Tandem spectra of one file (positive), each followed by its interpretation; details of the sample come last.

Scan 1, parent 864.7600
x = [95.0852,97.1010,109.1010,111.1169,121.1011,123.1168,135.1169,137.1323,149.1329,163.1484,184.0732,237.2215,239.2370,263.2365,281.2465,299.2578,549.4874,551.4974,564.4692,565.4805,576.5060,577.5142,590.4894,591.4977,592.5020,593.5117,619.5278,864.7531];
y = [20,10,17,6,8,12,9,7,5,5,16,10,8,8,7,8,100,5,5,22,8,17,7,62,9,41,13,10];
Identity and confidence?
Ion formula probably C53H102NO7+. Retention 3972 s.

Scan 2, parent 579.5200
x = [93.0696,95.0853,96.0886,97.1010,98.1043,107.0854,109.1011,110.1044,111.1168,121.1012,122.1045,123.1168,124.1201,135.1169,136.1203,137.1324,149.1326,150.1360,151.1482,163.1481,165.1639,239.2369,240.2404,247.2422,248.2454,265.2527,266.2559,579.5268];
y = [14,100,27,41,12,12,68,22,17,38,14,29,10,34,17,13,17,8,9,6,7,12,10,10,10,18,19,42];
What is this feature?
Fragments with one fitting formula: 149.1326 C11H17+, 135.1169 C10H15+, 123.1168 C9H15+, 121.1012 C9H13+, 111.1168 C8H15+, 109.1011 C8H13+, 97.1010 C7H13+, 95.0853 C7H11+. Retention 3979 s.

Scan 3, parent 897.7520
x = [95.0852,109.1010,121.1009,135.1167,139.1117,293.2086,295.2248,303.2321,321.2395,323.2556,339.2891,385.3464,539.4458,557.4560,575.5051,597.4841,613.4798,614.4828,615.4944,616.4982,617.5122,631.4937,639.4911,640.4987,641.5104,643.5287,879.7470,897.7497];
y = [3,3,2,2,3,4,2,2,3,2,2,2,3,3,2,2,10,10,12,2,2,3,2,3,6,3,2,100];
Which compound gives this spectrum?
Ion formula probably C57H101O7+. Retention 3984 s.

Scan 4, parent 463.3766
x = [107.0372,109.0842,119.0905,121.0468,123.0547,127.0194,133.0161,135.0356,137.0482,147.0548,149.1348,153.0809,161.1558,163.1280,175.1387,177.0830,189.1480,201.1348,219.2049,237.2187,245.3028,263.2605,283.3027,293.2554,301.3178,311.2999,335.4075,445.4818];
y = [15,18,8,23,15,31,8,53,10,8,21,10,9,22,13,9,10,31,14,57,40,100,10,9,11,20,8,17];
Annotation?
Ion formula C29H51O4+; adduct and structure open. A better scan would help confirm this. Some main peaks are unassigned, so the spectrum may be mixed. Retention 3993 s.

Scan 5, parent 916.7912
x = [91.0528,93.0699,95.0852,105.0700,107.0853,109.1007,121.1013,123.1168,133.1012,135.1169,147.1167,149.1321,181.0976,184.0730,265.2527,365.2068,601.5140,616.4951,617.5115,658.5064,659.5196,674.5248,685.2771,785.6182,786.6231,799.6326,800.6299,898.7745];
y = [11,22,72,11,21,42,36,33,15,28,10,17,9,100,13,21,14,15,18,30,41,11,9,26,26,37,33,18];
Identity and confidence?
Fragments with one fitting formula: 149.1321 C11H17+, 135.1169 C10H15+, 123.1168 C9H15+, 121.1013 C9H13+, 109.1007 C8H13+, 107.0853 C8H11+, 95.0852 C7H11+, 93.0699 C7H9+. Retention 3993 s.

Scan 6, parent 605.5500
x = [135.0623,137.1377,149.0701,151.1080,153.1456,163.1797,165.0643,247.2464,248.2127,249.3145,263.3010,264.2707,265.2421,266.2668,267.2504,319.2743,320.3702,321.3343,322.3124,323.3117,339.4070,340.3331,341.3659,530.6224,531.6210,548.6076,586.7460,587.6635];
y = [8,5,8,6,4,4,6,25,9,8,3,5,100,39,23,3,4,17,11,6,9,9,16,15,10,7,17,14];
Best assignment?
Ion formula probably C39H73O4+. Some main peaks are unassigned, so the spectrum may be mixed. Retention 3998 s.

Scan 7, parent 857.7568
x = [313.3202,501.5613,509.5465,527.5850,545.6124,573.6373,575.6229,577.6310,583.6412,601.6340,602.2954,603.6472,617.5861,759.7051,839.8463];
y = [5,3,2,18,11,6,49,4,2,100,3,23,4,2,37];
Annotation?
Ion formula probably C55H101O6+. A better scan would help confirm this. Retention 4005 s.

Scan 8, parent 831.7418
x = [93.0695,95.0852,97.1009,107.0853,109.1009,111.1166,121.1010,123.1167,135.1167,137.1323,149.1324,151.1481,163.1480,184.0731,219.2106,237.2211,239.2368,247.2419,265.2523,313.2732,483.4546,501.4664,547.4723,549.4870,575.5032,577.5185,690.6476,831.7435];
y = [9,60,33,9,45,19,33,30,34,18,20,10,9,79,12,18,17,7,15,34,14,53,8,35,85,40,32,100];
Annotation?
Fragments with one fitting formula: 149.1324 C11H17+, 135.1167 C10H15+, 123.1167 C9H15+, 121.1010 C9H13+, 111.1166 C8H15+, 109.1009 C8H13+, 97.1009 C7H13+, 95.0852 C7H11+. Retention 4008 s.

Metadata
Source: Papio anubis
Instrument: LTQ Orbitrap Velos (Thermo Scientific)
Sample metadata: material: fetal cardiac tissue
Study: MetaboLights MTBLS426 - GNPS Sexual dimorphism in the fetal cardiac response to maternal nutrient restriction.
Tags: Papio anubis
